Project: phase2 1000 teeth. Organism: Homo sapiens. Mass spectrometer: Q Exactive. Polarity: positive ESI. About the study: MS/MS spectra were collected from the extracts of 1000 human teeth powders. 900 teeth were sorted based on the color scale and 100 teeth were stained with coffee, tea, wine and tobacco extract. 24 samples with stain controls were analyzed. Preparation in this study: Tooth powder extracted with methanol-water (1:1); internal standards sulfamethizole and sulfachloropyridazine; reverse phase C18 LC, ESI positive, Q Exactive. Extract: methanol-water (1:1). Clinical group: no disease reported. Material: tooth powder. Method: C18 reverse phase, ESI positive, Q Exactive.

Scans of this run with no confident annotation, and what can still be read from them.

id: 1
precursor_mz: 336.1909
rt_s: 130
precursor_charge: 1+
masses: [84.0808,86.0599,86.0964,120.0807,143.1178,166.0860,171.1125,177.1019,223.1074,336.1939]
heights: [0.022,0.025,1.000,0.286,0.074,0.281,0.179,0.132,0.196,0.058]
label: [null,null,"C5H12N+","C8H10N+","C7H15N2O+","C9H12NO2+","C8H15N2O2+","C10H13N2O+","C11H15N2O3+","C17H26N3O4+ precursor"]
Assignment: Tentatively Ile-Gly-Phe, CCC(C)C(N)C(=O)NCC(=O)NC(Cc1ccccc1)C(=O)O or a related isomer (C17H25N3O4, [M+H]+). Class: Polypeptides. Confidence 0.60.
Candidates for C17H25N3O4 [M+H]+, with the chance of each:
  Ile-Gly-Phe, CCC(C)C(N)C(=O)NCC(=O)NC(Cc1ccccc1)C(=O)O: 0.60
  Leu-Gly-Phe, CC(C)CC(N)C(=O)NCC(=O)NC(Cc1ccccc1)C(=O)O: 0.15
  other: 0.25

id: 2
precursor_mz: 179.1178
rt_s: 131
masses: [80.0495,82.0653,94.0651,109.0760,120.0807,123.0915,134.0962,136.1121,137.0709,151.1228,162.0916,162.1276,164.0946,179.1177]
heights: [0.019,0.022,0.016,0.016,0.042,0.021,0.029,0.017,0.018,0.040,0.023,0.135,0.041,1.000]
label: ["C5H6N+","C5H8N+","C6H8N+","C6H9N2+","C8H10N+","C7H11N2+","C9H12N+","C9H14N+","C7H9N2O+","C9H15N2+","C10H12NO+",null,"C9H12N2O+•","C10H15N2O+ precursor"]
Assignment: Ion formula C10H15N2O+; adduct and structure open. Confidence 0.93.

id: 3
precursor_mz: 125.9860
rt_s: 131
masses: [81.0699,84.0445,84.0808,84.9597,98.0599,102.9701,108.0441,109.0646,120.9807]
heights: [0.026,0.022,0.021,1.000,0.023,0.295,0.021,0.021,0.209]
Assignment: Probably not a sample metabolite as such: calcium adduct ion, CaC3H4NO2+. Confidence 0.65.

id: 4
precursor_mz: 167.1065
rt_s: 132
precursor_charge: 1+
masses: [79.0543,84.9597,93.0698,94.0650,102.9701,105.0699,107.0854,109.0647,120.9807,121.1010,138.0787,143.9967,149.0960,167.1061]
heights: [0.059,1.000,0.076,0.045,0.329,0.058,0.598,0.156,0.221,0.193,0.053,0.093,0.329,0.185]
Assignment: Ion formula C10H15O2+; adduct and structure open. May be an in-source fragment.

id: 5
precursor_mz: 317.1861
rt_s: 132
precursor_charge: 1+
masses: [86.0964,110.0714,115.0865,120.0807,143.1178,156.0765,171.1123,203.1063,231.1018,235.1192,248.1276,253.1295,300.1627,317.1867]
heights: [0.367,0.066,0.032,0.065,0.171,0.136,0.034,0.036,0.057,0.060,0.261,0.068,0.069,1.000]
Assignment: Tentative formulas, best first: C18H25N2O3+ 0.61. If right, neutral C18H24N2O3, [M+H]+. Assuming C18H25N2O3+: main product ions: 248.1276 C14H18NO3+, 231.1018 C14H15O3+, 203.1063 C13H15O2+, 171.1123 C8H15N2O2+, 143.1178 C7H15N2O+, 120.0807 C8H10N+, 115.0865 C5H11N2O+, 86.0964 C5H12N+.

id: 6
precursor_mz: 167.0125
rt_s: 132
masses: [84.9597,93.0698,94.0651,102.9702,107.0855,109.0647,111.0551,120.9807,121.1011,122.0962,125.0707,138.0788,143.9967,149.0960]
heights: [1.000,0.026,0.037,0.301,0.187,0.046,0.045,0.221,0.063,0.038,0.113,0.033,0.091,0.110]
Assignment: Reads as inorganic or metal-containing ion. Confidence 0.80.

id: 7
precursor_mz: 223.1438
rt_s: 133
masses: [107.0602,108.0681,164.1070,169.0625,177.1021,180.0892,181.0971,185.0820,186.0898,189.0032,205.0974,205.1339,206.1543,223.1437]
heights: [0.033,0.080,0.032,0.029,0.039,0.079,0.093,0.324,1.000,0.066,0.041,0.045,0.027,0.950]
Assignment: Ion formula probably C12H19N2O2+.

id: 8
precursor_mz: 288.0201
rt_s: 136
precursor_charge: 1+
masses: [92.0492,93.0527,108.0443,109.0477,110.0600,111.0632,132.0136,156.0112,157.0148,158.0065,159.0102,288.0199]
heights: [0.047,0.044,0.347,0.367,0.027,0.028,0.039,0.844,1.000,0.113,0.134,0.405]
label: ["C6H6N+",null,"C6H6NO+",null,null,null,null,"C6H6NO2S+",null,null,"C6H7O3S+","C10H11ClN3O3S+ precursor"]
Assignment: [M+H]+ of C10H10ClN3O3S, probably Cc1onc(NS(=O)(=O)c2ccc(N)cc2)c1Cl. Confidence 0.73.
Candidates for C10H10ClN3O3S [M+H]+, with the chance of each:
  Cc1onc(NS(=O)(=O)c2ccc(N)cc2)c1Cl: 0.73
  other: 0.27

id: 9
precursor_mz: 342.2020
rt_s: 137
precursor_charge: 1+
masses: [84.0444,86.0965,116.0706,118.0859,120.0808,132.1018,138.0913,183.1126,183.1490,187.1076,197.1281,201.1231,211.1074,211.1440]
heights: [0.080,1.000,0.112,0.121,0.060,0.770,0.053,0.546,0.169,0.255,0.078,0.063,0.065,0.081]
label: ["C4H6NO+","C5H12N+","C5H10NO2+","C5H12NO2+","C8H10N+","C6H14NO2+","C8H12NO+","C9H15N2O2+","C10H19N2O+","C8H15N2O3+","C10H17N2O2+","C9H17N2O3+","C10H15N2O3+","C11H19N2O2+"]
Assignment: C16H28N3O5+; most likely C16H27N3O5 as [M+H]+. No structure assigned. Confidence 0.73.

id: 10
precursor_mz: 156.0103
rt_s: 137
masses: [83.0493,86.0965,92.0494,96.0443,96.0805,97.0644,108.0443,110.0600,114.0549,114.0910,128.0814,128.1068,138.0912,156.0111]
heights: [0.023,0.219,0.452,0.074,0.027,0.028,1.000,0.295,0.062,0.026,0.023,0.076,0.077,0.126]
label: [null,null,"C6H6N+","C5H6NO+",null,null,"C6H6NO+",null,null,null,null,null,null,"C6H6NO2S+ precursor"]
Assignment: [M+H-H2O]+ of C6H7NO3S, probably Sulfanilic acid, Nc1ccc(S(=O)(=O)O)cc1. Class: Benzene and substituted derivatives. This scan alone may not settle the call. Confidence 0.89.
Candidates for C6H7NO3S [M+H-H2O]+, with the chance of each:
  Sulfanilic acid, Nc1ccc(S(=O)(=O)O)cc1: 0.89
  other: 0.11

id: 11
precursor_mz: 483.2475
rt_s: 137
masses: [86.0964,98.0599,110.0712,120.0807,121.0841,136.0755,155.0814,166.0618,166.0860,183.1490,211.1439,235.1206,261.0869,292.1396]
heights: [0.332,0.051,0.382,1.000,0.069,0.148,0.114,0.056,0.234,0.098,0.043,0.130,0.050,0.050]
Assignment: By mass alone: 155.0814 C7H11N2O2+, 136.0755 C8H10NO+, 120.0807 C8H10N+, 110.0712 C5H8N3+, 98.0599 C5H8NO+, 86.0964 C5H12N+.

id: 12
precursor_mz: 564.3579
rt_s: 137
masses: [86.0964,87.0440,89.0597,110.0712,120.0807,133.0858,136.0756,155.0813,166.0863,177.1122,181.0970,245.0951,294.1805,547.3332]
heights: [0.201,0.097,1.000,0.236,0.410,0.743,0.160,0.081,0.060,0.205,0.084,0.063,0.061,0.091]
label: [null,"C4H7O2+","C4H9O2+",null,null,"C6H13O3+",null,null,"C9H12NO2+","C8H17O4+",null,"C18H13O+",null,"C24H51O13+"]
Assignment: Ion formula probably C24H54NO13+. This ion alone may not settle the call. Confidence 0.85.

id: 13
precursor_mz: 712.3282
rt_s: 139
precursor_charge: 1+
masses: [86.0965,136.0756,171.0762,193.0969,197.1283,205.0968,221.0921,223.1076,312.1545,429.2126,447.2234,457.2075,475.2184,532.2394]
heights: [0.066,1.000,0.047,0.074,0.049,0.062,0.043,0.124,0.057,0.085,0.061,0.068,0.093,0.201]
label: ["C5H12N+","C8H10NO+","C7H11N2O3+","C10H13N2O2+","C10H17N2O2+","C11H13N2O2+","C11H13N2O3+","C11H15N2O3+","C14H22N3O5+",null,null,null,"C23H31N4O7+","C25H34N5O8+"]
Assignment: C34H46N7O10+; most likely C34H45N7O10 as [M+H]+. No structure assigned. Confidence 0.88.
Candidates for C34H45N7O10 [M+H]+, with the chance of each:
  CC(C)CC(NC(=O)C1CCC(=O)N1)C(=O)NC(CO)C(=O)NC(Cc1ccc(O)cc1)C(=O)NCC(=O)NC(Cc1ccc(O)cc1)C(N)=O (in silico): 0.11
  CCC(C)C(NC(=O)C1CCC(=O)N1)C(=O)NC(CO)C(=O)NC(Cc1ccc(O)cc1)C(=O)NCC(=O)NC(Cc1ccc(O)cc1)C(N)=O (in silico): 0.03
  other: 0.86

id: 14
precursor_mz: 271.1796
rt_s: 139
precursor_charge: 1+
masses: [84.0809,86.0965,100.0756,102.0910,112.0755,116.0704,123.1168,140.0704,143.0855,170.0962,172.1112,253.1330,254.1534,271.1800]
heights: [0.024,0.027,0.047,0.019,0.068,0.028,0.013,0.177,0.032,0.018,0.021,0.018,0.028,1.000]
label: ["C5H10N+","C5H12N+","C5H10NO+","C5H12NO+","C6H10NO+",null,"C9H15+",null,"C11H11+","C12H12N+","C12H14N+",null,"C17H20NO+","C17H23N2O+ precursor"]
Assignment: Ion formula probably C17H23N2O+. This ion alone may not settle the call. Confidence 0.52.

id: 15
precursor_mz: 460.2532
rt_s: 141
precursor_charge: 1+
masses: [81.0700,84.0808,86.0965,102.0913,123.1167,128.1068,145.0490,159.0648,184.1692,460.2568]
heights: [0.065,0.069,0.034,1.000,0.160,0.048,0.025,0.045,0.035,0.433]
label: ["C6H9+","C5H10N+",null,"C5H12NO+","C9H15+","C7H14NO+",null,"C7H11O4+",null,"C22H38NO9+ precursor"]
Assignment: Ion formula probably C22H38NO9+. This scan alone may not settle the call. Confidence 0.78.
